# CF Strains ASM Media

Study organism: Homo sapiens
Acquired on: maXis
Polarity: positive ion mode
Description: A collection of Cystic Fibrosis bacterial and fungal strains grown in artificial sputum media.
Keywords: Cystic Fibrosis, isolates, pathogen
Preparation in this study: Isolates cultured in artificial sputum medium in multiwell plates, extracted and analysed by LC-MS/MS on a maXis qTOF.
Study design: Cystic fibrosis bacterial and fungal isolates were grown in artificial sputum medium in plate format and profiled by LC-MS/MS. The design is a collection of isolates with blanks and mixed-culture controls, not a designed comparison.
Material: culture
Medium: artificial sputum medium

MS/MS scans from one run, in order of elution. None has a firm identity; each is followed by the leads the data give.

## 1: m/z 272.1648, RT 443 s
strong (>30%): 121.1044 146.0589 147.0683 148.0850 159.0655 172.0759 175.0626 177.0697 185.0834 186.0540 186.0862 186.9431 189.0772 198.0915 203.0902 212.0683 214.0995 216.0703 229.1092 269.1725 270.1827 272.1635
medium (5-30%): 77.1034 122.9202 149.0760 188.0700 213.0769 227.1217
C17H22NO2+; most likely C17H21NO2 as [M+H]+. No structure assigned.

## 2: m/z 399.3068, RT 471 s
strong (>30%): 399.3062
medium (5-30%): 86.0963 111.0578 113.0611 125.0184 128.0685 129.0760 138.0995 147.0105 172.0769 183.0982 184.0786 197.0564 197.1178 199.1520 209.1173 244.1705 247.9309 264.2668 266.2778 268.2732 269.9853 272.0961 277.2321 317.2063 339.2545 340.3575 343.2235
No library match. Formula: undetermined. Fragments with one fitting formula: 113.0611 C6H9O2+, 86.0963 C5H12N+. Often a marker: 86.0963 (leucine or isoleucine immonium); isomers are possible.

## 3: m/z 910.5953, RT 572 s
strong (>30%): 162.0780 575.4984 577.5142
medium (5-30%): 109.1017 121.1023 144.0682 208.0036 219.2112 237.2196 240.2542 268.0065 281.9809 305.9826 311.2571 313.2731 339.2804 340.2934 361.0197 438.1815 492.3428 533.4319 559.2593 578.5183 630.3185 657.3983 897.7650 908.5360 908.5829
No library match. Formula: undetermined. Fragments with one fitting formula: 121.1023 C9H13+, 109.1017 C8H13+.

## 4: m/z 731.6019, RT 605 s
strong (>30%): 184.0732 [C5H15NO4P+]
medium (5-30%): 185.0766 589.5086 591.5350 633.5767 728.4684 729.5341
weak (<5%): 59.0236 99.1173 125.0007 143.0987 164.9119 266.1710 277.2091 318.0533 327.2906 349.2458 378.2527 389.3648 400.1826 452.9678 491.9678 576.3728 704.9715 705.4730 727.9539 729.4966 729.6122
Best ion formula, uncertain: C41H84N2O6P+.
